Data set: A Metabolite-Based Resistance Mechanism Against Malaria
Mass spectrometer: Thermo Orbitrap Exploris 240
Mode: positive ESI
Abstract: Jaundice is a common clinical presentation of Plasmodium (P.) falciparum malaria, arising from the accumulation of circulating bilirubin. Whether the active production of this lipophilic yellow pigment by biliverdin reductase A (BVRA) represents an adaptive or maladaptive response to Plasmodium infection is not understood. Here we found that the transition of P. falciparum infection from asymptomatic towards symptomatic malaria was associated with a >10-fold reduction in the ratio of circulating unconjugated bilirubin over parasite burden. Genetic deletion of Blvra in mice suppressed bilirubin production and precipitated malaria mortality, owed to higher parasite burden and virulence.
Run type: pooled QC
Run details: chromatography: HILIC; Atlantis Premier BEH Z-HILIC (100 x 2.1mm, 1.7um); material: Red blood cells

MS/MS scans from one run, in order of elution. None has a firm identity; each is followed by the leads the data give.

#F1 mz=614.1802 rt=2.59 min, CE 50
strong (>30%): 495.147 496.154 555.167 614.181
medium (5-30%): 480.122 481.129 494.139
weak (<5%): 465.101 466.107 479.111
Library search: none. Formula candidates: C30H34ClN3O7P+, score 0.09.

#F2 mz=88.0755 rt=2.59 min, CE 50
strong (>30%): 70.065 [C4H8N+ (loss of H2O)] 88.076 [precursor]
medium (5-30%): 43.018 [C2H3O+ (loss of C2H7N)] 74.968 81.941
Ion C4H10NO+, likely [M+H]+ of C4H9NO; structure open. (p = 0.88).
Possible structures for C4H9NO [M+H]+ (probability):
  0.17 2-(1-Aziridinyl)ethanol, OCCN1CC1
  0.04 3-aminobut-3-en-2-ol, C=C(N)C(C)O
  0.79 not listed

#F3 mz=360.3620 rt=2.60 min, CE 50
strong (>30%): 58.065 [C3H8N+] 91.054 [C7H7+] 360.363 [precursor]
medium (5-30%): 83.012 268.299 [C18H38N+ (loss of C7H8)]
Tentatively Cetalkonium, CCCCCCCCCCCCCCCC[N+](C)(C)Cc1ccccc1 or a related isomer (C25H46N, [M]+). Class: Benzene and substituted derivatives. (p = 0.56).
Possible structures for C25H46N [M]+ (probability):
  0.56 Cetalkonium, CCCCCCCCCCCCCCCC[N+](C)(C)Cc1ccccc1
  0.44 not listed

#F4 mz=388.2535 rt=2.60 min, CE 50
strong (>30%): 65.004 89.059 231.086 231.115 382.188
Best ion formula, uncertain: C16H38NO9+. A better scan would help confirm this. Much of the strong signal is not assigned to this ion.

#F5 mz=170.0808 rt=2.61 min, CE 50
strong (>30%): 134.060 [C8H8NO+ (loss of 2 H2O)] 152.071 [C8H10NO2+ (loss of H2O)]
medium (5-30%): 55.054 [C4H7+ (loss of C4H5NO3)] 79.054 [C6H7+ (loss of C2H5NO3)] 101.983 124.077 [C7H10NO+ (loss of CH2O2)] 170.081 [precursor]
[M+H]+ of C8H11NO3, probably pyridoxine, Cc1ncc(CO)c(CO)c1O. (p = 0.89).
Possible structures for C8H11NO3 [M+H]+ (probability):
  0.89 pyridoxine, Cc1ncc(CO)c(CO)c1O
  0.11 not listed

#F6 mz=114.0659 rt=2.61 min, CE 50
strong (>30%): 44.049 [C2H6N+ (loss of C2H2N2O)] 114.066 [precursor]
medium (5-30%): 68.050 70.944 86.071 [C3H8N3+ (loss of CO)]
weak (<5%): 91.036
[M+H]+ of C4H7N3O, probably Creatinine, CN1CC(=O)NC1=N. (p = 0.85).
Possible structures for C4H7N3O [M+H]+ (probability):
  0.85 Creatinine, CN1CC(=O)NC1=N
  0.15 not listed

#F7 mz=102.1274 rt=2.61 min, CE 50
strong (>30%): 102.128 [precursor]
medium (5-30%): 46.065 [C2H8N+ (loss of C4H8)] 58.065 [C3H8N+ (loss of C3H8)] 74.097 [C4H12N+ (loss of C2H4)]
Tentatively Triethylamine, CCN(CC)CC or a related isomer (C6H15N, [M+H]+). (p = 0.51).
Possible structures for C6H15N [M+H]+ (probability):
  0.48 Triethylamine, CCN(CC)CC
  0.52 not listed

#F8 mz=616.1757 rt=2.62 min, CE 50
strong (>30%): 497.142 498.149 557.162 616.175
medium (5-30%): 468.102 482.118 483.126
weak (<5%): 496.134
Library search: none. Formula candidates: C28H30N3O13+, score 0.41.

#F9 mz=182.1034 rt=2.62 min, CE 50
strong (>30%): 46.065 [C2H8N+ (loss of C5H4N4O)] 137.046 [C5H5N4O+ (loss of C2H7N)]
medium (5-30%): 44.003 85.069 120.950
Ion C7H12N5O+, likely [M+H]+ of C7H11N5O; structure open. (p = 0.84)

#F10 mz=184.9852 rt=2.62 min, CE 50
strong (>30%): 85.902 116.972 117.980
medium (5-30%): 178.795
Reads as inorganic or metal-containing ion. (p = 0.65)

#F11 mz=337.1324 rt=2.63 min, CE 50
strong (>30%): 109.076 [C6H9N2+] 131.952 137.017 [C6H5N2S+] 168.059 [C7H10N3S+ (loss of C8H11NO3)] 322.110 337.133 [precursor]
medium (5-30%): 143.943 310.256
Best ion formula, uncertain: C15H21N4O3S+. (p = 0.69)

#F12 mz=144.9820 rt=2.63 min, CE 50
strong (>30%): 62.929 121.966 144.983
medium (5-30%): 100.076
Reads as inorganic or metal-containing ion. A better scan would help confirm this. (p = 0.78)

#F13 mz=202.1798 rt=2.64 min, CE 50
strong (>30%): 62.060 [C2H8NO+ (loss of C9H16O)] 102.091 [C5H12NO+ (loss of C6H12O)] 202.181 [precursor]
medium (5-30%): 85.064 [C5H9O+ (loss of C6H15NO)]
[M+H]+ of C11H23NO2, probably 4-Hydroxy-1-(2-hydroxyethyl)-2,2,6,6-tetramethylpiperidine, CC1(C)CC(O)CC(C)(C)N1CCO. (p = 0.78).
Possible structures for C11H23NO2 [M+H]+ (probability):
  0.78 4-Hydroxy-1-(2-hydroxyethyl)-2,2,6,6-tetramethylpiperidine, CC1(C)CC(O)CC(C)(C)N1CCO
  0.04 1-(2-hydroxyethyl)-2,2,5,6-tetramethylpiperidin-4-ol, CC1C(O)CC(C)(C)N(CCO)C1C
  0.04 1-(2-hydroxyethyl)-2,2,5,5-tetramethylpiperidin-4-ol, CC1(C)CN(CCO)C(C)(C)CC1O
  0.14 not listed

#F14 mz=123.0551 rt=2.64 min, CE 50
strong (>30%): 123.055 [precursor]
medium (5-30%): 80.049 [C5H6N+ (loss of HNCO)]
weak (<5%): 94.902
Ion C6H7N2O+, likely [M+H]+ of C6H6N2O; structure open. A better scan would help confirm this. (p = 0.78).
Possible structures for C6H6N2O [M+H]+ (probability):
  0.39 Nicotinamide, NC(=O)c1cccnc1
  0.07 Isonicotinamide, NC(=O)c1ccncc1
  0.54 not listed

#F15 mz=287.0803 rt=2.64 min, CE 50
strong (>30%): 97.005 [CH6O3P+ (loss of C8H15O3P)] 177.068 [C7H14O3P+ (loss of C2H7O3P)] 180.081
medium (5-30%): 50.062 80.116 81.070 [C6H9+] 174.928
Ion C9H21O6P2+, likely [M+H]+ of C9H20O6P2; structure open. (p = 0.72).
Possible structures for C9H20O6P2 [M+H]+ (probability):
  0.39 CCC1(COP(C)(=O)OC)COP(C)(=O)OC1
  0.61 not listed

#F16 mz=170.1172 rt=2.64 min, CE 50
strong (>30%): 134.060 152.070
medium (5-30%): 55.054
Best ion formula, uncertain: C9H16NO2+. A better scan would help confirm this. Much of the strong signal is not assigned to this ion. The spectrum may be mixed.
